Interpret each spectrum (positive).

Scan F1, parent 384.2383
{349.1641, 100}  {335.1493, 88}  {289.1437, 81}[C17H21O4+ (C3H13NO2 lost)]  {349.2013, 79}[C20H29O5+ (H2O + NH3 lost)]  {367.1748, 79}  {321.1696, 70}[C18H25O5+ (C2H9NO lost)]  {317.1385, 65}  {307.1538, 56}[C17H23O5+ (C3H11NO lost)]  {331.1909, 54}[C20H27O4+ (2 H2O + NH3 lost)]  {243.1383, 53}  {229.1223, 52}  {271.1330, 50}[C17H19O3+]  {303.1594, 49}[C18H23O4+ (C2H11NO2 lost)]  {261.1487, 47}  {331.1540, 41}  {303.1958, 40}[C19H27O3+ (CH7NO3 lost)]  {275.1277, 38}  {107.0856, 36}[C8H11+]  {257.1169, 34}  {247.1331, 34}  {119.0856, 34}[C9H11+]  {121.1013, 33}[C9H13+]
Best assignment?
Best ion formula, uncertain: C20H34NO6+. This ion alone may not settle the call. Elutes at 460 s.

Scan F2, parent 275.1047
{165.0912, 100}[C10H13O2+]  {201.0679, 31}[C10H14ClO2+ (C3H6O2 lost)]  {123.0442, 28}[C7H7O2+]  {207.1017, 20}[C12H15O3+ (CH5ClO lost)]  {161.0963, 10}[C11H13O+]  {239.1277, 9}[C13H19O4+ (HCl lost)]  {179.1069, 7}[C11H15O2+ (C2H5ClO2 lost)]  {119.0856, 5}[C9H11+]  {95.0492, 5}[C6H7O+]  {225.0680, 5}[C12H14ClO2+ (CH6O2 lost)]  {261.0894, 5}[C12H18ClO4+ (CH2 lost)]  {189.0912, 4}[C12H13O2+ (CH7ClO2 lost)]  {215.1431, 3}
Annotation?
Likely formula C13H19ClO4 ([M+H]+, ion C13H20ClO4+). Elutes at 461 s.

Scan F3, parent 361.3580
{361.3582, 100}[precursor]  {81.0701, 69}[C6H9+]  {140.1435, 22}[C9H18N+]  {297.1227, 19}  {95.0857, 19}[C7H11+]  {157.1702, 15}[C9H21N2+]  {255.1125, 15}  {137.1327, 12}[C10H17+]  {290.2845, 11}[C20H36N+ (C4H9N lost)]  {240.0898, 9}  {121.1015, 9}[C9H13+]  {93.0701, 8}[C7H9+]  {107.0856, 8}[C8H11+]  {84.0810, 8}[C5H10N+]  {329.1449, 8}  {343.1913, 8}  {109.1013, 7}[C8H13+]  {301.1486, 6}  {79.0545, 6}[C6H7+]  {283.1333, 5}  {119.0857, 5}[C9H11+]  {145.1014, 5}[C11H13+]
Best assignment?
Likely formula C24H44N2 ([M+H]+, ion C24H45N2+). Elutes at 469 s.

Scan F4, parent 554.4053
{554.4057, 100}[precursor]  {536.3951, 25}[C31H54NO6+ (H2O lost)]  {140.0378, 20}  {518.3845, 19}[C31H52NO5+ (2 H2O lost)]  {156.1022, 14}[C8H14NO2+]  {312.2168, 11}[C17H30NO4+]  {95.0856, 10}[C7H11+]  {133.1013, 9}  {444.3463, 7}  {462.3573, 7}[C28H48NO4+ (C3H8O3 lost)]  {121.1011, 7}[C9H13+]  {238.1803, 7}[C14H24NO2+]  {119.0855, 6}[C9H11+]  {376.2511, 6}  {500.3732, 6}[C31H50NO4+ (3 H2O lost)]  {105.0700, 6}[C8H9+]  {107.0856, 6}[C8H11+]  {81.0701, 6}[C6H9+]  {321.2065, 6}[C19H29O4+]  {147.1170, 6}[C11H15+]  {229.1594, 5}[C16H21O+]  {294.2069, 5}[C17H28NO3+]
Annotation?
Likely formula C31H55NO7 ([M+H]+, ion C31H56NO7+). Elutes at 470 s.

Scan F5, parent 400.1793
{144.0657, 100}[C6H10NO3+]  {149.0963, 65}[C10H13O+]  {131.0857, 63}[C10H11+]  {205.1226, 62}[C13H17O2+]  {223.1331, 54}[C13H19O3+]  {191.1068, 48}[C12H15O2+]  {145.1014, 47}[C11H13+]  {176.0378, 38}[C6H10NO3S+]  {163.1119, 28}[C11H15O+]  {136.0428, 22}[C4H10NO2S+]  {84.0446, 19}[C4H6NO+]  {135.0111, 18}[C4H7O3S+]  {178.0535, 15}[C6H12NO3S+]  {121.1013, 13}[C9H13+]  {351.1442, 12}  {121.0649, 12}[C8H9O+]  {107.0857, 10}[C8H11+]  {333.1339, 10}  {365.1967, 9}  {305.1390, 9}[C17H21O5+ (C2H9NOS lost)]  {93.0701, 9}[C7H9+]  {365.1599, 8}
What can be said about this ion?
Likely formula C19H29NO6S ([M+H]+, ion C19H30NO6S+). Elutes at 470 s.

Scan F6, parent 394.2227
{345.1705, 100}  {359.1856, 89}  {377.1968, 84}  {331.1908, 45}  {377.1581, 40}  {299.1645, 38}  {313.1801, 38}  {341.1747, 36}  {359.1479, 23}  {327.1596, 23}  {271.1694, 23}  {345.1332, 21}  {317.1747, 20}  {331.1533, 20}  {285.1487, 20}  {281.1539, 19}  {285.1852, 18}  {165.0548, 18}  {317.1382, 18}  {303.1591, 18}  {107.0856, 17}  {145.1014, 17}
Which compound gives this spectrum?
Neutral losses: NH3 to 377.1968, H2O + NH3 to 359.1856, C3H9NO2 to 303.1591. Candidate ion formulas, none certain: C21H32NO6+, score 0.89. Top candidate: [M+NH4]+ of C21H28O6. If C21H32NO6+: fragments: 377.1968 C21H29O6+, 359.1856 C21H27O5+, 345.1705 C20H25O5+, 341.1747 C21H25O4+, 331.1908 C20H27O4+, 327.1596 C20H23O4+, 317.1747 C19H25O4+, 317.1382 C18H21O5+, 313.1801 C20H25O3+, 303.1591 C18H23O4+, 299.1645 C19H23O3+, 285.1852 C19H25O2+, 285.1487 C18H21O3+, 281.1539 C19H21O2+, 271.1694 C18H23O2+, 165.0548 C9H9O3+, 145.1014 C11H13+, 107.0856 C8H11+. Elutes at 472 s.

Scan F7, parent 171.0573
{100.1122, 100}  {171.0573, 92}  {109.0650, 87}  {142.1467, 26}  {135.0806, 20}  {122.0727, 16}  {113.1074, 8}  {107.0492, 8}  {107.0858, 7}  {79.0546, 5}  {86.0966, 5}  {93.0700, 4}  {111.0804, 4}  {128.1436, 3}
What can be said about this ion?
Neutral losses: HCl to 135.0806. Low-mass fragments fit 135.0806 C9H11O+, 109.0650 C7H9O+, 107.0858 C8H11+, 107.0492 C7H7O+, 79.0546 C6H7+. Elutes at 477 s.

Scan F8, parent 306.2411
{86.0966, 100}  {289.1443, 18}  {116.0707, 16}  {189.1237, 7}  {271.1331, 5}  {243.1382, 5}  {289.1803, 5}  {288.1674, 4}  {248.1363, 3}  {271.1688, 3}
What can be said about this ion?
Low-mass fragments fit 116.0707 C5H10NO2+, 86.0966 C5H12N+. Often a marker: 86.0966 (leucine or isoleucine immonium); isomers are possible. Elutes at 478 s.

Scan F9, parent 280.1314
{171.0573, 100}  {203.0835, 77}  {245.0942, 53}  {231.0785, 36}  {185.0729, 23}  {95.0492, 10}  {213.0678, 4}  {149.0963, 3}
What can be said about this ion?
Neutral losses: H2O + NH3 to 245.0942. Low-mass fragments fit 95.0492 C6H7O+. Candidate ion formulas, none certain: C11H23NO5P+, score 0.14. Elutes at 478 s.

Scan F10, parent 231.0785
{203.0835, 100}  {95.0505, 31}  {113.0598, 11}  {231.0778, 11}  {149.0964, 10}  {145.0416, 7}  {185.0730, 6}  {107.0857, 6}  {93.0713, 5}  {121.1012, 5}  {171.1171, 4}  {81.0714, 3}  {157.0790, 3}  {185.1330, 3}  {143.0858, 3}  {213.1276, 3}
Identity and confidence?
Neutral losses: CO to 203.0835. Low-mass fragments fit 149.0964 C10H13O+, 113.0598 C6H9O2+, 107.0857 C8H11+. Elutes at 480 s.

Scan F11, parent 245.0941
{171.0573, 100}[C10H12K+ (C3H6O2 lost)]  {149.0963, 83}[C10H13O+ (C3H5KO lost)]  {209.1173, 55}  {131.0857, 55}[C10H11+]  {185.0729, 36}[C11H14K+ (C2H4O2 lost)]  {191.1069, 27}[C12H15O2+ (CH3K lost)]  {145.1013, 23}[C11H13+ (C2H5KO2 lost)]  {107.0857, 19}[C8H11+]  {121.0650, 18}[C8H9O+]  {163.1118, 17}[C11H15O+ (C2H3KO lost)]  {135.0805, 16}[C9H11O+]  {93.0701, 13}[C7H9+]  {109.0651, 10}[C7H9O+]  {121.1013, 10}[C9H13+]  {185.0964, 10}  {199.1120, 10}  {105.0701, 10}[C8H9+]  {79.0546, 9}[C6H7+]  {171.1171, 8}[C13H15+ (H3KO2 lost)]  {157.1013, 8}[C12H13+ (CH5KO2 lost)]  {245.0939, 8}[precursor]  {185.1327, 8}
Identity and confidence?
Best ion formula, uncertain: C13H18KO2+. This ion alone may not settle the call. Elutes at 481 s.

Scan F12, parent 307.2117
{157.1226, 100}[C9H17O2+]  {189.1277, 72}[C13H17O+]  {231.1383, 68}  {289.1801, 64}  {123.0805, 45}[C8H11O+]  {229.1228, 44}  {249.1489, 42}  {205.1228, 40}[C13H17O2+]  {247.1333, 39}  {187.1122, 38}  {109.0650, 36}[C7H9O+]  {107.0857, 35}[C8H11+]  {289.1440, 33}  {145.1014, 32}[C11H13+]  {155.0705, 31}[C8H11O3+]  {271.1695, 31}  {275.1284, 30}  {119.0859, 28}[C9H11+]  {159.1170, 28}[C12H15+]  {133.1013, 28}  {215.1065, 27}  {173.1327, 27}[C13H17+]
What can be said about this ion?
Tentatively 2-[2-[2-(2-hydroxyethoxy)ethoxy]ethoxy]ethyl heptanoate, CCCCCCC(=O)OCCOCCOCCOCCO or a related isomer (C15H30O6, [M+H]+). Elutes at 485 s.
Structure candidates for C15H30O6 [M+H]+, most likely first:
0.37 2-[2-[2-(2-hydroxyethoxy)ethoxy]ethoxy]ethyl heptanoate, CCCCCCC(=O)OCCOCCOCCOCCO
0.63 none of these

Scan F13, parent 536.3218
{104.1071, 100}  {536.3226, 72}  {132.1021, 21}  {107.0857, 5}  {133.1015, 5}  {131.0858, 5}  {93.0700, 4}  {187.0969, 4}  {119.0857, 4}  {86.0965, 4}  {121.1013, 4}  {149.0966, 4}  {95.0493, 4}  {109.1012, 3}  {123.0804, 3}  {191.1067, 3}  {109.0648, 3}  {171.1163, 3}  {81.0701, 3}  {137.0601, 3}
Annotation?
Candidate ion formulas, none certain: C29H46NO8+, score 0.85. If C29H46NO8+: assigned ions: 187.0969 C9H15O4+, 131.0858 C10H11+, 119.0857 C9H11+, 107.0857 C8H11+, 93.0700 C7H9+. Elutes at 486 s.

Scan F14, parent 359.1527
{131.0858, 100}[C10H11+]  {149.0964, 84}[C10H13O+]  {223.1331, 81}[C13H19O3+]  {145.1014, 57}[C11H13+]  {167.1069, 48}[C10H15O2+]  {191.1069, 44}[C12H15O2+]  {163.1120, 36}[C11H15O+]  {205.1226, 30}[C13H17O2+]  {299.9022, 20}  {220.9836, 13}  {107.0857, 13}[C8H11+]  {121.1013, 12}[C9H13+]  {359.1476, 12}  {93.0700, 11}[C7H9+]  {119.0858, 10}[C9H11+]  {105.0702, 10}[C8H9+]  {173.0966, 9}[C12H13O+]  {121.0650, 9}[C8H9O+]  {341.1763, 9}  {135.0807, 9}[C9H11O+]  {91.0544, 7}[C7H7+]  {79.0546, 7}[C6H7+]
What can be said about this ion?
Likely formula C17H26O6S ([M+H]+, ion C17H27O6S+). Elutes at 487 s.

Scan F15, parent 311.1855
{293.1759, 100}[C17H25O4+ (H2O lost)]  {209.1171, 96}[C12H17O3+]  {265.1800, 84}[C16H25O3+ (CH2O2 lost)]  {237.1116, 67}[C13H17O4+ (C4H10O lost)]  {191.1068, 56}[C12H15O2+]  {219.1016, 43}  {149.0965, 42}[C10H13O+]  {173.0965, 39}  {121.1013, 39}[C9H13+]  {163.1124, 38}[C11H15O+]  {107.0856, 38}[C8H11+]  {133.1014, 37}  {177.0914, 36}[C11H13O2+]  {145.1013, 34}[C11H13+]  {109.1014, 34}[C8H13+]  {205.1231, 34}[C13H17O2+]  {275.1645, 34}[C17H23O3+ (2 H2O lost)]  {123.0804, 32}[C8H11O+]  {233.1171, 31}[C14H17O3+ (C3H10O2 lost)]  {157.1228, 31}[C9H17O2+]  {119.0856, 29}[C9H11+]  {153.0549, 29}[C8H9O3+]
Best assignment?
Likely formula C17H26O5 ([M+H]+, ion C17H27O5+). Elutes at 494 s.

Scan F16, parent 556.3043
{184.0736, 100}[C5H15NO4P+]  {104.1071, 92}[C5H14NO+]  {86.0966, 22}[C5H12N+]  {125.0000, 8}[C2H6O4P+]  {538.2925, 5}[C28H45NO7P+ (H2O lost)]  {126.0222, 4}
Best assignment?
Likely formula C28H46NO8P ([M+H]+, ion C28H47NO8P+). Likely class: Glycerophospholipids. Elutes at 494 s.

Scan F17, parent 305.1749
{228.1962, 100}  {305.1751, 34}[precursor]  {287.1645, 26}[C18H23O3+ (H2O lost)]  {109.0650, 18}[C7H9O+]  {151.0756, 18}[C9H11O2+]  {196.1698, 13}  {245.1539, 13}[C16H21O2+ (C2H4O2 lost)]  {245.1177, 12}[C15H17O3+ (C3H8O lost)]  {259.1690, 11}[C17H23O2+ (CH2O2 lost)]  {95.0856, 10}[C7H11+]  {227.1430, 10}[C16H19O+ (C2H6O3 lost)]  {107.0858, 10}[C8H11+]  {241.2272, 10}  {119.0856, 9}[C9H11+]  {145.1014, 9}[C11H13+]  {133.1013, 9}  {157.1015, 8}[C12H13+]  {81.0701, 8}[C6H9+]  {131.0857, 8}[C10H11+]  {161.1327, 8}[C12H17+]  {121.1013, 8}[C9H13+]  {149.0963, 8}[C10H13O+]
Annotation?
Ion formula C18H25O4+; adduct and structure open. Elutes at 503 s.

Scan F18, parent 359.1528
{131.0857, 100}[C10H11+]  {149.0964, 86}[C10H13O+]  {223.1331, 66}[C13H19O3+]  {145.1014, 54}[C11H13+]  {191.1069, 38}[C12H15O2+]  {163.1120, 32}[C11H15O+]  {205.1226, 26}[C13H17O2+]  {167.1069, 20}[C10H15O2+]  {107.0857, 12}[C8H11+]  {121.1013, 11}[C9H13+]  {226.2167, 10}  {121.0650, 9}[C8H9O+]  {105.0700, 8}[C8H9+]  {93.0700, 8}[C7H9+]  {135.0806, 8}[C9H11O+]  {119.0856, 7}[C9H11+]  {91.0542, 6}[C7H7+]  {147.1172, 5}[C11H15+]  {173.0962, 5}[C12H13O+]  {147.0806, 5}[C10H11O+]  {79.0545, 4}[C6H7+]  {167.0704, 4}[C9H11O3+]
Annotation?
Likely formula C17H26O6S ([M+H]+, ion C17H27O6S+). Elutes at 509 s.

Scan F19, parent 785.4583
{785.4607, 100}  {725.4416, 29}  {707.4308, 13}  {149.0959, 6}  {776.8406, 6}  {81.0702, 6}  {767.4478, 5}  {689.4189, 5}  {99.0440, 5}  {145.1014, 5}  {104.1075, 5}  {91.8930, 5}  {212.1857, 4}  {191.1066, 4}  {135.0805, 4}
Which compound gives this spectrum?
Neutral losses: H2O to 767.4478. Low-mass fragments fit 149.0959 C10H13O+, 145.1014 C11H13+, 135.0805 C9H11O+, 104.1075 C5H14NO+, 99.0440 C5H7O2+, 81.0702 C6H9+. Often a marker: 104.1075 (choline); isomers are possible. Elutes at 511 s.

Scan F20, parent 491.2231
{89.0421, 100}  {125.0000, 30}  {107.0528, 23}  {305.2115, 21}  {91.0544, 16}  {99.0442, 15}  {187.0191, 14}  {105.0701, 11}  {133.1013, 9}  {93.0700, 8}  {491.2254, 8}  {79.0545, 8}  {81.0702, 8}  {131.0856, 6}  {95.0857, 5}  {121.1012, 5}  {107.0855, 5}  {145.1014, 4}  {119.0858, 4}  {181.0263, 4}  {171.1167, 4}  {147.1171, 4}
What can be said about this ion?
Low-mass fragments fit 131.0856 C10H11+, 105.0701 C8H9+, 99.0442 C5H7O2+, 95.0857 C7H11+, 93.0700 C7H9+, 91.0544 C7H7+, 81.0702 C6H9+, 79.0545 C6H7+. Often a marker: 91.0544 (benzyl or tropylium); isomers are possible. Elutes at 513 s.

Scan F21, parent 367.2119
{139.0755, 100}[C8H11O2+]  {171.1018, 74}[C9H15O3+]  {111.0806, 39}[C7H11O+]  {93.0700, 19}[C7H9+]  {95.0492, 14}[C6H7O+]  {95.0856, 13}[C7H11+]  {97.0649, 9}[C6H9O+]  {83.0858, 7}[C6H11+]  {109.0650, 7}[C7H9O+]  {125.0963, 7}[C8H13O+]  {145.1013, 7}[C11H13+]  {121.0649, 7}[C8H9O+]  {81.0701, 5}[C6H9+]  {115.0755, 5}[C6H11O2+]  {119.0856, 4}[C9H11+]  {131.0859, 4}[C10H11+]  {138.1279, 4}  {107.0857, 4}[C8H11+]  {105.0700, 4}[C8H9+]  {91.0543, 3}  {243.1385, 3}  {159.1171, 3}
Best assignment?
Likely formula C20H30O6 ([M+H]+, ion C20H31O6+). Elutes at 515 s.

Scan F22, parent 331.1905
{331.1902, 100}[precursor]  {257.9504, 89}  {123.0807, 45}[C8H11O+]  {313.1802, 39}[C20H25O3+ (H2O lost)]  {151.0756, 35}[C9H11O2+]  {177.0343, 32}  {141.0913, 25}[C8H13O2+]  {107.0857, 25}[C8H11+]  {161.0962, 23}[C11H13O+]  {157.1014, 23}[C12H13+]  {105.0701, 23}[C8H9+]  {95.0857, 21}[C7H11+]  {119.0855, 21}[C9H11+]  {271.1691, 20}[C18H23O2+ (C2H4O2 lost)]  {145.1013, 20}[C11H13+]  {285.1853, 20}[C19H25O2+ (CH2O2 lost)]  {239.1438, 19}[C17H19O+ (C3H8O3 lost)]  {295.1705, 19}[C20H23O2+ (2 H2O lost)]  {131.0857, 19}[C10H11+]  {211.1118, 19}[C15H15O+]  {187.1118, 18}[C13H15O+]  {313.1442, 18}
Best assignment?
Ion formula C20H27O4+; adduct and structure open. Elutes at 516 s.

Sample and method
Source given for the study: Ocean Environmental Samples
MS platform: Q Exactive
Sample: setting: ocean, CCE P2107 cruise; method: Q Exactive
Study: 220420 CCEP2107JA EnvMetabOrbi
Accession: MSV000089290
